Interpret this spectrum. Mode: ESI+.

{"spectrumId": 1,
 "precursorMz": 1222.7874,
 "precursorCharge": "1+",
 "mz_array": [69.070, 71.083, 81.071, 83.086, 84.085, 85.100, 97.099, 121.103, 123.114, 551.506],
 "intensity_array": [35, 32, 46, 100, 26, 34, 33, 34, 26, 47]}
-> By mass alone: 121.103 C9H13+, 85.100 C6H13+, 83.086 C6H11+, 81.071 C6H9+, 69.070 C5H9+. Formula: undetermined. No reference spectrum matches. tR 28.5 min.

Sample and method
Organism: Streptomyces sp.
Acquired on: 6530A Q-TOF LC/MS
Latitude and longitude as deposited: 26.59 N, 102.03 W
Study: Mexican Actinobacterial Isolates
Tags: Streptomyces, Nocardia, Natural products
Repository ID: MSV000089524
